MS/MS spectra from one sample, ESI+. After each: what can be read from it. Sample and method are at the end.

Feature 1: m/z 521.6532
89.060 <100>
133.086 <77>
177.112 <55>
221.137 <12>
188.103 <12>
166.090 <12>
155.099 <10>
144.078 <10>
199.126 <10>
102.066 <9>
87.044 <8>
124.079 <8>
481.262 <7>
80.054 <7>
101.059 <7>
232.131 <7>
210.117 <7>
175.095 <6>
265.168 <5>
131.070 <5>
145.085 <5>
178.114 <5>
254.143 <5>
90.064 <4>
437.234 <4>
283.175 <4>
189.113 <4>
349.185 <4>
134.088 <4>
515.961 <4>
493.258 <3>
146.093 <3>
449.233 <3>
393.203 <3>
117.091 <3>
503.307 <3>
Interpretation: Fragments with one fitting formula: 133.086 C6H13O3+, 131.070 C6H11O3+, 89.060 C4H9O2+, 87.044 C4H7O2+. Possible markers: 133.086 (polyethylene glycol unit), 89.060 (polyethylene glycol unit). No confident formula. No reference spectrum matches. tR 3.9 min.

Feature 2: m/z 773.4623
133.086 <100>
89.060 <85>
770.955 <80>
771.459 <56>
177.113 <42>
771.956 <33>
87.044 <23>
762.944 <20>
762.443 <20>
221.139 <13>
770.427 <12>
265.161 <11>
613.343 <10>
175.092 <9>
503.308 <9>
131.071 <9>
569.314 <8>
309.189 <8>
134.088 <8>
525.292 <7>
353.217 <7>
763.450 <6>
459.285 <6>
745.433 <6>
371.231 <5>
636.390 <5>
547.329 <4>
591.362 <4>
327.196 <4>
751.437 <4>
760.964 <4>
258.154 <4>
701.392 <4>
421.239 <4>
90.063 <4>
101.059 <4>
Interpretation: Fragments with one fitting formula: 133.086 C6H13O3+, 131.071 C6H11O3+, 89.060 C4H9O2+, 87.044 C4H7O2+. Possible markers: 133.086 (polyethylene glycol unit), 89.060 (polyethylene glycol unit). No confident formula. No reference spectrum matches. tR 3.9 min.

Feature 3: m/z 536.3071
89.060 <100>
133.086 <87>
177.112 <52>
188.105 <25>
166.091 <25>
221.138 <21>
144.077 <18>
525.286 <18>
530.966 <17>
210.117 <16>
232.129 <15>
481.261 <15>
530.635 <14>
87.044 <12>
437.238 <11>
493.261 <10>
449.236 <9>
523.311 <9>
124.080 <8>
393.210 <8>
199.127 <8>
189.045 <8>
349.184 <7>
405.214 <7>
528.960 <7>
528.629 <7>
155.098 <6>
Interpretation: Best ion formula, uncertain: C25H46NO11+. This ion alone may not settle the call. tR 3.9 min.
Assigned peaks: 87.044: C4H7O2+ | 89.060: C4H9O2+ | 133.086: C6H13O3+ | 177.112: C8H17O4+ | 221.138: C10H21O5+ | 349.184: C16H29O8+ | 393.210: C18H33O9+ | 437.238: C20H37O10+ | 449.236: C21H37O10+ | 481.261: C22H41O11+ | 493.261: C23H41O11+

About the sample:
Organism: Homo sapiens
Acquired on: maXis
Preparation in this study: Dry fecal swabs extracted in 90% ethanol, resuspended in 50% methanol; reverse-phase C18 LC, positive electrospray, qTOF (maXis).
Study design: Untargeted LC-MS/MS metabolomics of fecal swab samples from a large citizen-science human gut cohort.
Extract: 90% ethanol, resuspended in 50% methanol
Clinical group: unhealthy (not otherwise specified)
Material: feces
Study: AmericanGut3K dataset
Tags: Fecal
